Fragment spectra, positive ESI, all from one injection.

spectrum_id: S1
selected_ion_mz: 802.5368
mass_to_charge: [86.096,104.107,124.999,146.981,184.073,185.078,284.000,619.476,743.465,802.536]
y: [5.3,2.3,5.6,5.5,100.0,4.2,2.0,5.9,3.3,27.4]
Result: Tentative composition C44H78NNaO8P+. Retention time: 861 s.
Peaks:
- 802.536 = C44H78NNaO8P+ precursor
- 146.981 = C2H5NaO4P+
- 86.096 = C5H12N+

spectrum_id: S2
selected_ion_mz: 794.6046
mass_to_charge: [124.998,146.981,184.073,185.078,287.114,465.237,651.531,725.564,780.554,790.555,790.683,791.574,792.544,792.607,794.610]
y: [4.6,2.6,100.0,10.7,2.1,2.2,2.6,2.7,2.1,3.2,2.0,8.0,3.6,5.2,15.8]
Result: Probably PC O-38:5, C46H84NO7P, as [M+H]+. A better scan would help confirm this. Retention time: 861 s.
Peaks:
- 794.610 = C46H85NO7P+ precursor
- 124.998 = C2H6O4P+

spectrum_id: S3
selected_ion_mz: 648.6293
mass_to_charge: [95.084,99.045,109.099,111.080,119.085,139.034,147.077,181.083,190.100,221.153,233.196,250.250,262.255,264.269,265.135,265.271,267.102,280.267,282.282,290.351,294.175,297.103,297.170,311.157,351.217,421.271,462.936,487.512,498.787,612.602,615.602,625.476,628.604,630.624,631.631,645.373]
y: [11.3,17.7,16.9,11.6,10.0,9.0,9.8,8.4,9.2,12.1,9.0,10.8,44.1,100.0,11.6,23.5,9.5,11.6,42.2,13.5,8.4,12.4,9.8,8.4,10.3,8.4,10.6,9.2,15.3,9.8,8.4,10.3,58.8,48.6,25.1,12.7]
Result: Tentative composition C42H82NO3+. Retention time: 864 s.

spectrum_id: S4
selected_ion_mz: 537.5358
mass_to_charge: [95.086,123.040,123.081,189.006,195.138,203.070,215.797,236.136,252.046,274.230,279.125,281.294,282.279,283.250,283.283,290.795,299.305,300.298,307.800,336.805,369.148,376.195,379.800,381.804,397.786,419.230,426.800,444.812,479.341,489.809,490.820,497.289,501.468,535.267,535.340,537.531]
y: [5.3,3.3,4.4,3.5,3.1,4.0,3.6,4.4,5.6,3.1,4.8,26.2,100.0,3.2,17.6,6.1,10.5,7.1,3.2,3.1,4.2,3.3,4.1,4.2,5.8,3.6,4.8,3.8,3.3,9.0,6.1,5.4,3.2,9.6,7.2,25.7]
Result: Tentative composition C34H69N2O2+. A better scan would help confirm this. Retention time: 868 s.

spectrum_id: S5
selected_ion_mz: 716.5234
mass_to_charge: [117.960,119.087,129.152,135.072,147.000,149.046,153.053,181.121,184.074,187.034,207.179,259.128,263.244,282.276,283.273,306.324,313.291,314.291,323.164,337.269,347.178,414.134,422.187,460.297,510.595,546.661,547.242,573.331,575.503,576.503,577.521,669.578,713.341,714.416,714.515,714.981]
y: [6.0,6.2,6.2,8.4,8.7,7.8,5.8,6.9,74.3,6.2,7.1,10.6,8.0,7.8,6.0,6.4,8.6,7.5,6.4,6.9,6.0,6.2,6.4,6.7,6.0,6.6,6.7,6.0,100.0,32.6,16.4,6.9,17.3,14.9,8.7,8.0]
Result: The ion is C39H75NO8P+. Retention time: 869 s.

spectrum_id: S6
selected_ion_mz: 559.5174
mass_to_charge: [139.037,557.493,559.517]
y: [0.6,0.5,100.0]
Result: The ion is C34H68N2NaO2+. This ion alone may not settle the call. Retention time: 872 s.

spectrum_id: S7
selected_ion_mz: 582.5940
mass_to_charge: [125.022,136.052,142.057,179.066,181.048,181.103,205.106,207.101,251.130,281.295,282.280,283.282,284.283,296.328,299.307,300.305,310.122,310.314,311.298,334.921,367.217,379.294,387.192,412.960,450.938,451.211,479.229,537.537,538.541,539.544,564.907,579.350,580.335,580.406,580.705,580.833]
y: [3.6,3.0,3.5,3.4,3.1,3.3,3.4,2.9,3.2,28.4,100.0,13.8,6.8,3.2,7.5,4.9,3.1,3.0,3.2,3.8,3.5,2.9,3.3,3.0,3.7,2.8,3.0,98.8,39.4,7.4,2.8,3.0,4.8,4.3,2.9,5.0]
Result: Tentative composition C36H76N3O2+. A better scan would help confirm this. Retention time: 873 s.

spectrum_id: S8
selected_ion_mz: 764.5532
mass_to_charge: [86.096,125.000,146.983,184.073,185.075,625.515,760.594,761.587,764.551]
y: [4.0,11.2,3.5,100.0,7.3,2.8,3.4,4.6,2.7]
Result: Tentative composition C42H80NNaO7P+. This ion alone may not settle the call. Retention time: 873 s.

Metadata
Organism or sample type: Homo sapiens
Mass spectrometer: maXis 4G
Preparation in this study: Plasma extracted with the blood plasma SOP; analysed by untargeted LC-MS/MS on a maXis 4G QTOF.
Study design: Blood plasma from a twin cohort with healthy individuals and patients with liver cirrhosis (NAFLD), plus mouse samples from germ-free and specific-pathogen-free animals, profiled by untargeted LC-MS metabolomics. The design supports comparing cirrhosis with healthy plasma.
Clinical group: healthy
Material: blood plasma
Study: Nobel twin study blood plasma
